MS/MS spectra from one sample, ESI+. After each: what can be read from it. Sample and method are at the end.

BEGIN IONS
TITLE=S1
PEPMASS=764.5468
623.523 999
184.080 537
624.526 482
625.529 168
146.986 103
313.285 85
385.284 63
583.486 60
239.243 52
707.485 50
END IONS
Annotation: Tentatively the lipid PC 32:1;O2 (C40H78NO10P, [M+H]+). A better scan would help confirm this. Estimated probability 0.54. Observed at 705 s.
Peak formulas, by exact mass: 707.485: C37H72O10P+ loss of C3H7N; 623.523: C38H71O6+; 313.285: C23H37+; 184.080: C5H14NO6+

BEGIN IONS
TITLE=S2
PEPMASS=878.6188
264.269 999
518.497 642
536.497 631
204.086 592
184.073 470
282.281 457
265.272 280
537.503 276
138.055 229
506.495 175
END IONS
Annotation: No confident formula. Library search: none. Observed at 532 s.

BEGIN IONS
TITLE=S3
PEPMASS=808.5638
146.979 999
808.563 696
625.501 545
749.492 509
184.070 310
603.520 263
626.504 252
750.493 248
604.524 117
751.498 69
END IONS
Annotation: Tentative composition C42H83NO11P+. A better scan would help confirm this. Estimated probability 0.70. Observed at 609 s.
Structure candidates for C42H82NO11P [M+H]+, most likely first: CCCCCCCCCCCCCCCC(=O)OCC(COP(=O)([O-])OCC[N+](C)(C)C)OC(=O)CCCCCCCC1OOC(CCCCCCCC)O1, p=0.28; not listed, p=0.72
Peak formulas, by exact mass: 808.563: precursor; 749.492: C39H74O11P+ loss of C3H9N

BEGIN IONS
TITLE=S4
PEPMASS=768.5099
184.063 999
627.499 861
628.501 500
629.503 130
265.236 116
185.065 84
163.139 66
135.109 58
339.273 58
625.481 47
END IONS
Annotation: Tentative composition C40H76NNaO9P+. This ion alone may not settle the call. Estimated probability 0.58. Observed at 744 s.

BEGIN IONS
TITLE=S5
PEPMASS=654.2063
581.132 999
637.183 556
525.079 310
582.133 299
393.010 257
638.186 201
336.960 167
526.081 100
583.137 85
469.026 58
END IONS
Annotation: Neutral losses: NH3 to 637.183. Ranked ion formulas (unconfirmed): C32H36N3O10S+ (score 0.12, explains 100%). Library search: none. Observed at 579 s.

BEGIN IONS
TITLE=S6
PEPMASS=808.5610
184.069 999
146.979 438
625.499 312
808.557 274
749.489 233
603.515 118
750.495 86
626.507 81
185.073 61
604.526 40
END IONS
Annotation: Tentative composition C42H83NO11P+. A better scan would help confirm this. Estimated probability 0.72. Observed at 595 s.
Structure candidates for C42H82NO11P [M+H]+, most likely first: CCCCCCCCCCCCCCCC(=O)OCC(COP(=O)([O-])OCC[N+](C)(C)C)OC(=O)CCCCCCCC1OOC(CCCCCCCC)O1, p=0.25; not listed, p=0.75
Peak formulas, by exact mass: 750.495: C38H73NO11P+ loss of C4H10; 749.489: C39H74O11P+ loss of C3H9N; 604.526: C38H70NO4+

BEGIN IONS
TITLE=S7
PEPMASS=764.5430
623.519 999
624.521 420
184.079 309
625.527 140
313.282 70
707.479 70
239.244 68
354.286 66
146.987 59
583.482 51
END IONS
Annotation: Tentative composition C40H79NO10P+. A better scan would help confirm this. Estimated probability 0.73. Observed at 707 s.
Peak formulas, by exact mass: 707.479: C37H72O10P+ loss of C3H7N; 623.519: C38H71O6+; 583.482: C35H68O4P+

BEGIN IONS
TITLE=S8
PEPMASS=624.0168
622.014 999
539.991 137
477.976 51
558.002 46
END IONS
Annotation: Reads as inorganic or metal-containing ion. Estimated probability 0.80. Observed at 595 s.

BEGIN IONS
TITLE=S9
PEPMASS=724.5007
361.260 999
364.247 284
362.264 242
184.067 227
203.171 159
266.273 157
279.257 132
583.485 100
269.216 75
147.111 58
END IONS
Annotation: Neutral losses: C2H8NO4P to 583.485. Small ions: 147.111 C6H15N2O2+. No confident formula. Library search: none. Observed at 734 s.

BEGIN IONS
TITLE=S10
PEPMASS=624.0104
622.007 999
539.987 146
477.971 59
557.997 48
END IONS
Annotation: Reads as inorganic or metal-containing ion. Estimated probability 0.80. Observed at 588 s.

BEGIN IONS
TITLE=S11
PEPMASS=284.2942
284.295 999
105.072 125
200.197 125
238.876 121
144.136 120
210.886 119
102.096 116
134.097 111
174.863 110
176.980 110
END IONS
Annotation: Tentative composition C18H38NO+. A better scan would help confirm this. Much of the strong signal is not assigned to this ion. Observed at 551 s.

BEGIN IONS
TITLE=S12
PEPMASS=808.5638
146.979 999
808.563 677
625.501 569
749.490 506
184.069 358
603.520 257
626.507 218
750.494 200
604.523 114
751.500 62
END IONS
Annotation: Tentative composition C42H83NO11P+. A better scan would help confirm this. Estimated probability 0.68. Observed at 611 s.
Structure candidates for C42H82NO11P [M+H]+, most likely first: CCCCCCCCCCCCCCCC(=O)OCC(COP(=O)([O-])OCC[N+](C)(C)C)OC(=O)CCCCCCCC1OOC(CCCCCCCC)O1, p=0.28; not listed, p=0.72
Peak formulas, by exact mass: 808.563: precursor; 749.490: C39H74O11P+ loss of C3H9N

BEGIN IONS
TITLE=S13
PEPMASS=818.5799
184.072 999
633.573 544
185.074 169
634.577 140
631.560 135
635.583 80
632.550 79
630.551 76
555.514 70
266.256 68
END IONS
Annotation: Ion C44H85NO10P+, likely [M+H]+ of C44H84NO10P; structure open. A better scan would help confirm this. Estimated probability 0.72. Observed at 653 s.
Peak formulas, by exact mass: 630.551: C37H77NO4P+; 555.514: C38H67O2+; 184.072: C5H15NO4P+

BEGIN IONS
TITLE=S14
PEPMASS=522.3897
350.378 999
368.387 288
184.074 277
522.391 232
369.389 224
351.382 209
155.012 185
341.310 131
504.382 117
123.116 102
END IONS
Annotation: Tentatively the lipid LPE O-22:1 (C27H56NO6P, [M+H]+). Estimated probability 0.56. Observed at 535 s.
Peak formulas, by exact mass: 522.391: precursor; 504.382: C27H55NO5P+ loss of H2O; 368.387: C24H50NO+; 350.378: C24H48N+; 123.116: C9H15+

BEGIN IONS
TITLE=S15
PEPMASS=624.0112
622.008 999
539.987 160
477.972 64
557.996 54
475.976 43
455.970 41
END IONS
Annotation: Reads as inorganic or metal-containing ion. Estimated probability 0.80. Observed at 592 s.

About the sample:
Species: Homo sapiens
Mass spectrometer: maXis
Sample: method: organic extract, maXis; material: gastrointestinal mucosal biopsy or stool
Title: Human dataset
Repository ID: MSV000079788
